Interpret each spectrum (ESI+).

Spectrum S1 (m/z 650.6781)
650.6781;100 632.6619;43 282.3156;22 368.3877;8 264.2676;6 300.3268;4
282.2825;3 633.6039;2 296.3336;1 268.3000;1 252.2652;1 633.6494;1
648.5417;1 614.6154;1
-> C43H88NO2+; most likely C43H87NO2 as [M+H]+. No structure assigned. Retention time: 570 s.

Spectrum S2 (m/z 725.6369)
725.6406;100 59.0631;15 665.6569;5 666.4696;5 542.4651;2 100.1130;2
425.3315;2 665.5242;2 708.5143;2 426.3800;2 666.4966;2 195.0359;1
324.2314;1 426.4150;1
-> Best ion formula, uncertain: C43H85N2O6+. This ion alone may not settle the call. Retention time: 558 s.

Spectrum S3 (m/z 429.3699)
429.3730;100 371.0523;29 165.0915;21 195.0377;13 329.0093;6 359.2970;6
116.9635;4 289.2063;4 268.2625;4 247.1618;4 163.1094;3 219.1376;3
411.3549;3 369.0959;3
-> Ion formula C29H49O2+; adduct and structure open. A better scan would help confirm this. Retention time: 567 s.

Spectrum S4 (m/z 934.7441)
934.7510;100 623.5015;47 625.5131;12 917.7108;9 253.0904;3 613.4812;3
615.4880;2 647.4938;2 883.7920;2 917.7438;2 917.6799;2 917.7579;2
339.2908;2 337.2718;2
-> Best ion formula, uncertain: C59H100NO7+. Retention time: 579 s.
Peak formulas, by exact mass: 934.7510 = C59H100NO7+ (precursor) | 623.5015 = C41H67O4+ | 613.4812 = C39H65O5+

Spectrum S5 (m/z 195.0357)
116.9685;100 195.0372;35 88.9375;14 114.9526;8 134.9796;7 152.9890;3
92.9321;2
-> Reads as inorganic or metal-containing ion. Retention time: 559 s.

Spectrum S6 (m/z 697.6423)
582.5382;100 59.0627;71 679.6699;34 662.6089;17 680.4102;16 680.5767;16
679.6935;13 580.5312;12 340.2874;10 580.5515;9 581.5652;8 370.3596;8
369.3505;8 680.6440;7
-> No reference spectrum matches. No confident formula. Neutral losses: H2O + NH3 to 662.6089. Retention time: 553 s.

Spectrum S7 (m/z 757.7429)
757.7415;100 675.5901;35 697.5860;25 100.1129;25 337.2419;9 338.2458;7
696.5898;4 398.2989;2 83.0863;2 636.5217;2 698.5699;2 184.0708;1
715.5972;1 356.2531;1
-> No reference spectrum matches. No confident formula. Small ions: 100.1129 C6H14N+, 83.0863 C6H11+. Retention time: 561 s.

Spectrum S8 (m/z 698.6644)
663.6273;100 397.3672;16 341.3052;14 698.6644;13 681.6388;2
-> Best ion formula, uncertain: C43H88NO5+. Retention time: 577 s.
Peak formulas, by exact mass: 698.6644 = C43H88NO5+ (precursor) | 663.6273 = C43H83O4+ | 397.3672 = C25H49O3+ | 341.3052 = C21H41O3+

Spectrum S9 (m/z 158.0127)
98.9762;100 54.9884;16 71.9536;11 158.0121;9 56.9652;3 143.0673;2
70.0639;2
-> Reads as inorganic or metal-containing ion. Retention time: 556 s.

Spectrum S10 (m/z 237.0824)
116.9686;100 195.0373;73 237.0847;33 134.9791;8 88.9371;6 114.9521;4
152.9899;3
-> Reads as calcium adduct ion (CaC8H21O3S+). Retention time: 579 s.

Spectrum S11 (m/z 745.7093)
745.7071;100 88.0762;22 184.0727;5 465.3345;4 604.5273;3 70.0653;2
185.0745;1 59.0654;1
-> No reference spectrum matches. No confident formula. Small ions: 88.0762 C4H10NO+, 70.0653 C4H8N+. Retention time: 560 s.

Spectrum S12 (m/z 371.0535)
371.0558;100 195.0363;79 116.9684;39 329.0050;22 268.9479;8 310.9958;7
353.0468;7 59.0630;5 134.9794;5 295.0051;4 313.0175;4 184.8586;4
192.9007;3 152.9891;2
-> Reads as metal adduct ion. Retention time: 559 s.

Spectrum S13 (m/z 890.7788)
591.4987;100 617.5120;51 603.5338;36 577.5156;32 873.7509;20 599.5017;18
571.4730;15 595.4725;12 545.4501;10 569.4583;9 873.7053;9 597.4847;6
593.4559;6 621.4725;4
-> C55H104NO7+; most likely C55H100O7 as [M+NH4]+. No structure assigned. A better scan would help confirm this. Retention time: 578 s.
Peak formulas, by exact mass: 873.7509 = C55H101O7+ | 621.4725 = C37H65O7+ | 617.5120 = C39H69O5+ | 603.5338 = C39H71O4+ | 591.4987 = C37H67O5+

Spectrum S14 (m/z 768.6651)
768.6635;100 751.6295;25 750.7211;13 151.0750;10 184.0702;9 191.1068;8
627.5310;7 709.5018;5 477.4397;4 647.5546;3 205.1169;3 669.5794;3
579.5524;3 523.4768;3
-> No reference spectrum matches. No confident formula. Retention time: 575 s.

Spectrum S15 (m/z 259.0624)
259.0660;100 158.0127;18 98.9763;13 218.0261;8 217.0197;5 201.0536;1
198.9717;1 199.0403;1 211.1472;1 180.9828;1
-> Reads as iron adduct ion (FeC13H17NO+). Retention time: 572 s.

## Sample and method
Species: Homo sapiens
Clinical group: healthy control
Material: fasted plasma
Method: positive mode QTOF
Data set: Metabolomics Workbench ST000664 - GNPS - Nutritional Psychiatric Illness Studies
